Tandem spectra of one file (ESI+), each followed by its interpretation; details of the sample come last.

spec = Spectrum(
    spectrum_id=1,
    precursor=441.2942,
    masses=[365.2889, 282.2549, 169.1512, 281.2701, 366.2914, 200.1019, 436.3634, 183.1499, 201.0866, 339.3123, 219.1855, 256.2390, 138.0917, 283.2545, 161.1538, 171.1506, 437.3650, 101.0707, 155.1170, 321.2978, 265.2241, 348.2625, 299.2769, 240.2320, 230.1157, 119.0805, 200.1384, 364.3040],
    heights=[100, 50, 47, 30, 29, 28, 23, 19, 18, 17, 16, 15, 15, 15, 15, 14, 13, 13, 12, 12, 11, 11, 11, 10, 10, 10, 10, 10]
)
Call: Small ions: 161.1538 C9H21O2+, 101.0707 C4H9N2O+. No formula scored well. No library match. RT 297 s.

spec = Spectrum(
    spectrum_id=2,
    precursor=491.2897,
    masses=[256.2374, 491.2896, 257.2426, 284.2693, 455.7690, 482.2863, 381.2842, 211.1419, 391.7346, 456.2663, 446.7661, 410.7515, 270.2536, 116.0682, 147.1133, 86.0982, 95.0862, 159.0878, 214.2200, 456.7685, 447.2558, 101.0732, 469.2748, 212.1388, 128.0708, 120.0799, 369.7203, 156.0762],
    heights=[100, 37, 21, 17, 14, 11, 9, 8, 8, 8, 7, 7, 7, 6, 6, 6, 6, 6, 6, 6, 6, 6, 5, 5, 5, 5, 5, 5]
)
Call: Small ions: 95.0862 C7H11+, 86.0982 C5H12N+. No formula scored well. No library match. RT 300 s.

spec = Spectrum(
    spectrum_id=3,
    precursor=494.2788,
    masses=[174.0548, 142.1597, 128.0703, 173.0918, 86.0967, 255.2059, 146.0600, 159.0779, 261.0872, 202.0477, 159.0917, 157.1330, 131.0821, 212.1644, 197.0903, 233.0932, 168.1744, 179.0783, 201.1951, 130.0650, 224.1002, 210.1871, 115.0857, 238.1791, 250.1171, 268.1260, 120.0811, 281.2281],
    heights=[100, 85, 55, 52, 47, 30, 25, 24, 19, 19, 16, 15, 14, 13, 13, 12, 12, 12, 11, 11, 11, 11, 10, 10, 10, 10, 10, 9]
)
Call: Small ions: 168.1744 C11H22N+, 142.1597 C9H20N+, 115.0857 C5H11N2O+, 86.0967 C5H12N+. Commonly read as 86.0967 (leucine or isoleucine immonium), though other structures fit. No formula scored well. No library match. RT 305 s.

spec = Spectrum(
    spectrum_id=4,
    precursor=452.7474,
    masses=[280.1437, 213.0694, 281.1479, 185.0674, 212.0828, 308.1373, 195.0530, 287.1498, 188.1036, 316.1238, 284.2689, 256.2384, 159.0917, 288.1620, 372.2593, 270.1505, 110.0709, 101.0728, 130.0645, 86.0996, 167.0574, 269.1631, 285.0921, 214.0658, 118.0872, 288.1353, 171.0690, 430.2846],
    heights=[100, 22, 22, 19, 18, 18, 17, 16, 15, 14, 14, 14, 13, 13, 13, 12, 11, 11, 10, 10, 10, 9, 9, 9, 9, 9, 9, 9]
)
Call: Small ions: 118.0872 C5H12NO2+, 101.0728 C4H9N2O+. No formula scored well. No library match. RT 306 s.

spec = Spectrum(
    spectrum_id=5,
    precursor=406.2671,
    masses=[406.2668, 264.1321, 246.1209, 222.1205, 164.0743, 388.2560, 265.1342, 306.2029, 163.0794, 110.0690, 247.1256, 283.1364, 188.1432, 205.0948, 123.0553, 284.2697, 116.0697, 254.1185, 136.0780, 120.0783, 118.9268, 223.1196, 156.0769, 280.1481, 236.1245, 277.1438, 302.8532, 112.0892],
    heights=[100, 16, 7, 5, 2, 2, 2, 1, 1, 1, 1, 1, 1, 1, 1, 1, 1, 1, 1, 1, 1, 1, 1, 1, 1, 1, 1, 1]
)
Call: Precursor loses H2O to 388.2560. Small ions: 116.0697 C5H10NO2+. No formula scored well. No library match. RT 307 s.

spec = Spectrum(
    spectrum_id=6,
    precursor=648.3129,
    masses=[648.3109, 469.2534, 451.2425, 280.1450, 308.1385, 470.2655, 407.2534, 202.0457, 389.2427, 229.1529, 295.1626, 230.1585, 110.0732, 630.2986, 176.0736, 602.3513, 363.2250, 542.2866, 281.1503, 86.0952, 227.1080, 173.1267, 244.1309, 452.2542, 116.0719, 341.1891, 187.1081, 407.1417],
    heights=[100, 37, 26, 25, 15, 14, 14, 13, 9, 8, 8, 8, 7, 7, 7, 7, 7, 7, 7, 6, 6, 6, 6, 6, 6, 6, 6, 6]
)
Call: Precursor loses H2O to 630.2986. Small ions: 116.0719 C5H10NO2+, 86.0952 C5H12N+. Commonly read as 86.0952 (leucine or isoleucine immonium), though other structures fit. No formula scored well. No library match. RT 312 s.

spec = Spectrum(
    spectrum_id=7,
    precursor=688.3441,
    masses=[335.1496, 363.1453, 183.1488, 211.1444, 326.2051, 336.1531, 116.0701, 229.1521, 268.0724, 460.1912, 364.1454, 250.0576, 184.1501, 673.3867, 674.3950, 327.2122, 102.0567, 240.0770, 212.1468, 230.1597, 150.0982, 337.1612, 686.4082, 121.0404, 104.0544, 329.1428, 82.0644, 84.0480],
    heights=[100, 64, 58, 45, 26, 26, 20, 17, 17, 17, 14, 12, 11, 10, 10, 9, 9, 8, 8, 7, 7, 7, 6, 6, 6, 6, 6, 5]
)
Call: Small ions: 116.0701 C5H10NO2+, 102.0567 C4H8NO2+. No formula scored well. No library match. RT 317 s.

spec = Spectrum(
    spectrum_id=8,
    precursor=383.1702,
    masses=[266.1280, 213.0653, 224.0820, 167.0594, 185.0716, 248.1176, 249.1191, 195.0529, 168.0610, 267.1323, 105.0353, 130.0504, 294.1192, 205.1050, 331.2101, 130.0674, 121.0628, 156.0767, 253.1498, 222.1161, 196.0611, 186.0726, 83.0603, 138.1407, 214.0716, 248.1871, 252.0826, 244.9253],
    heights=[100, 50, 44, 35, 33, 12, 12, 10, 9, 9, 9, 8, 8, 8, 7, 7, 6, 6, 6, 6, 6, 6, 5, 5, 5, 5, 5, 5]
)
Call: Tentatively CC(NC(=O)C(NC(=O)c1cc2c(cn1)[nH]c1ccccc12)C(C)C)C(=O)O or a related isomer (C20H22N4O4, [M+H]+). Likely class: Carboxylic acids and derivatives. A better scan would help confirm this. (p = 0.60). RT 319 s.
Structure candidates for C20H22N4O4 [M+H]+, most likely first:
CC(NC(=O)C(NC(=O)c1cc2c(cn1)[nH]c1ccccc12)C(C)C)C(=O)O (0.60)
not listed (0.40)

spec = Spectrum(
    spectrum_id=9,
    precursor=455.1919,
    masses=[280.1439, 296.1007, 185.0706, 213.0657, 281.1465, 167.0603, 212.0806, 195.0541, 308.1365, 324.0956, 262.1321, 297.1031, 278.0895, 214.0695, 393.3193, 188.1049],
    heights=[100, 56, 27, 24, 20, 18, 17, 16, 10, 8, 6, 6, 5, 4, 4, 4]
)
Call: Ion formula probably C23H27N4O6+. (p = 0.53). RT 320 s.

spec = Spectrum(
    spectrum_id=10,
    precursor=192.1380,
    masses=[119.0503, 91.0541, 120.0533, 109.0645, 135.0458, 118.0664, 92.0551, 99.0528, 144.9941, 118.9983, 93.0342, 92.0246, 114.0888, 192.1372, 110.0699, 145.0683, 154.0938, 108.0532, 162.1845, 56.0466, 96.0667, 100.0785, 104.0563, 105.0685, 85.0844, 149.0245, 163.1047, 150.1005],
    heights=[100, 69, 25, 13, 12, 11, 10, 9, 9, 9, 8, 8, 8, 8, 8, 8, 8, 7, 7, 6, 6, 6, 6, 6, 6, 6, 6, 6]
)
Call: Tentatively DEET, CCN(CC)C(=O)c1cccc(C)c1 or a related isomer (C12H17NO, [M+H]+). Likely class: Benzene and substituted derivatives. (p = 0.56). RT 320 s.
Structure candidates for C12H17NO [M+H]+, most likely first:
DEET, CCN(CC)C(=O)c1cccc(C)c1 (0.35)
not listed (0.65)

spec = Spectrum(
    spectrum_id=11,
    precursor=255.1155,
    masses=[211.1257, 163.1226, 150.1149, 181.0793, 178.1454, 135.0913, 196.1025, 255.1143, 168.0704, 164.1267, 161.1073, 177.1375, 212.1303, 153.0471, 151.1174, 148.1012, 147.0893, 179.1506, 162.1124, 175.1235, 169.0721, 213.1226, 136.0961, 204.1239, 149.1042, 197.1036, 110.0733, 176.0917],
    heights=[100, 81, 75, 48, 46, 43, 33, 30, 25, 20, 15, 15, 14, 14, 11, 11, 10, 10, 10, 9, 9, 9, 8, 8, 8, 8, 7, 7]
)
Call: Precursor loses CO2 to 211.1257. Likely formula C12H18N2O2S ([M+H]+, ion C12H19N2O2S+). (p = 0.78). RT 322 s.

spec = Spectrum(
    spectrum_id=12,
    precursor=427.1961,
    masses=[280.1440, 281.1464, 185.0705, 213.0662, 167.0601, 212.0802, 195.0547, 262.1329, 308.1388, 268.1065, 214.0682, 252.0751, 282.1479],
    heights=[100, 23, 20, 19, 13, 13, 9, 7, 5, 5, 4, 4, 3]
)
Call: Tentatively CCC(C)C(NC(=O)c1cc2c(cn1)[nH]c1ccccc12)C(=O)NC(C(=O)O)C(C)O or a related isomer (C22H26N4O5, [M+H]+). (p = 0.50). RT 323 s.
Structure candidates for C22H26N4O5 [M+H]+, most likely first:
CC(C)CC(NC(=O)c1cc2c(cn1)[nH]c1ccccc12)C(=O)NC(C(=O)O)C(C)O (0.30)
CCC(C)C(NC(=O)c1cc2c(cn1)[nH]c1ccccc12)C(=O)NC(C(=O)O)C(C)O (0.29)
not listed (0.41)

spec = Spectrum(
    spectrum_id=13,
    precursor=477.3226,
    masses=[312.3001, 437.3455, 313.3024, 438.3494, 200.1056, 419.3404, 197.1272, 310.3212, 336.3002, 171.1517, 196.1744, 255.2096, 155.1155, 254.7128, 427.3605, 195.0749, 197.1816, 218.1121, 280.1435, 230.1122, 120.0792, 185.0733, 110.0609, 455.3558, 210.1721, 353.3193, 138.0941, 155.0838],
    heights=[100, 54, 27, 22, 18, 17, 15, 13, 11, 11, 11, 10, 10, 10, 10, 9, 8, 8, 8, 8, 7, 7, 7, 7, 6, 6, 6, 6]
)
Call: Precursor loses C2H8NO4P to 336.3002. No formula scored well. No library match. RT 323 s.

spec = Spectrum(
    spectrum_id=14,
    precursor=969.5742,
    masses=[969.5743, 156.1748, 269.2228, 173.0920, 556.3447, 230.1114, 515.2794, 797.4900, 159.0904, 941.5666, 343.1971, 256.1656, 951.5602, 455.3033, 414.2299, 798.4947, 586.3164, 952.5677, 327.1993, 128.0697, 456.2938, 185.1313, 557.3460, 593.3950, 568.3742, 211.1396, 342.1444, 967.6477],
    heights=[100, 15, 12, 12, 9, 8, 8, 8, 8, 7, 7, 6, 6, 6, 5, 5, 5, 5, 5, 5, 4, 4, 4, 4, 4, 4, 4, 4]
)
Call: Precursor loses H2O to 951.5602. Small ions: 156.1748 C10H22N+. No formula scored well. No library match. RT 331 s.

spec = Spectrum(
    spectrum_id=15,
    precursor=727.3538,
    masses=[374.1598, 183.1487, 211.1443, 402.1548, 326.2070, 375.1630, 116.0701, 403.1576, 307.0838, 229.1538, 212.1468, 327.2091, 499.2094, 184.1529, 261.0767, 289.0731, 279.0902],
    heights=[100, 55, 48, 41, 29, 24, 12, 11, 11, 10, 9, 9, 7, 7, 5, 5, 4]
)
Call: Small ions: 116.0701 C5H10NO2+. No formula scored well. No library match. RT 333 s.

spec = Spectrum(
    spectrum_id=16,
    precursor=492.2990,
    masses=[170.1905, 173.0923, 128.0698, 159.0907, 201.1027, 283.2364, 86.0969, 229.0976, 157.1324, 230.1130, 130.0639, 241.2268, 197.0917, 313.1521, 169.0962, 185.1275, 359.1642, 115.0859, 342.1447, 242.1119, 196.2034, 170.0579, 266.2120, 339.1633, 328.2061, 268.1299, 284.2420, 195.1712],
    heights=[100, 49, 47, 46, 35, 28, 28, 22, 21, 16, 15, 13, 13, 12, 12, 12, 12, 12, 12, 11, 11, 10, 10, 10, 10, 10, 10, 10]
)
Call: Small ions: 170.1905 C11H24N+, 115.0859 C5H11N2O+, 86.0969 C5H12N+. Commonly read as 86.0969 (leucine or isoleucine immonium), though other structures fit. No formula scored well. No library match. RT 342 s.

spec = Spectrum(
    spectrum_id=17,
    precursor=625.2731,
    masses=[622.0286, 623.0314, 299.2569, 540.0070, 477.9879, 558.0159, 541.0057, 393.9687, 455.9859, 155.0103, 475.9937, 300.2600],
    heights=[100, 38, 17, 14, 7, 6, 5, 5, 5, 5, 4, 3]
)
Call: Ion formula probably C24H51O14P2+. A better scan would help confirm this. Some main peaks are unassigned, so the spectrum may be mixed. RT 346 s.

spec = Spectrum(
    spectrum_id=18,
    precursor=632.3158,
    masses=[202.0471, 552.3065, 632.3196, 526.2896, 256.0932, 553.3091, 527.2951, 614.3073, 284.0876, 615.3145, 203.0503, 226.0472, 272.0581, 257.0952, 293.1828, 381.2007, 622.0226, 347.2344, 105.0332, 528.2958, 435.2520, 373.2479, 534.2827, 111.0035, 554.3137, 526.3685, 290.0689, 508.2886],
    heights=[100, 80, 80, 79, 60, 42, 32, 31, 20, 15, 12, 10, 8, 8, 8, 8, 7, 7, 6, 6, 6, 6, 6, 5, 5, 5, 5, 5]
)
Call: Precursor loses H2O to 614.3073. Candidate ion formulas, none certain: C37H46NO8+ 0.20; C32H46N3O10+ 0.14. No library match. RT 353 s.

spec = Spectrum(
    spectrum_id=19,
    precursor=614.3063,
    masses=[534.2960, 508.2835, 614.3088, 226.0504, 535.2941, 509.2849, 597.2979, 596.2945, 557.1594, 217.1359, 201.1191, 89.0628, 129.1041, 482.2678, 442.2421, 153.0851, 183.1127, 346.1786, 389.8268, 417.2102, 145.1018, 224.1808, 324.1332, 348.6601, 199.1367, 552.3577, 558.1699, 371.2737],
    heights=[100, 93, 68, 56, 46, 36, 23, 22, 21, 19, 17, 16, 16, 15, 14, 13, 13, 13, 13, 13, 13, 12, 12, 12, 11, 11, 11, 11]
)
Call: Precursor loses H2O to 596.2945, C5H8O4 to 482.2678. Small ions: 129.1041 C6H13N2O+. Candidate ion formulas, none certain: C34H38F2N7O2+ 0.50; C31H39F3N7O3+ 0.50. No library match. RT 356 s.

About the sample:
Source given for the study: environmental samples
Mass spectrometer: maXis
Preparation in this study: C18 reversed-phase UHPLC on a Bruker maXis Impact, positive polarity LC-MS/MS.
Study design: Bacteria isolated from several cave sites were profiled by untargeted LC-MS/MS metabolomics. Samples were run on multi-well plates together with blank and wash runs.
Material: bacterial isolate
Setting: cave
Title: Cave Bacteria Metabolic Profiling
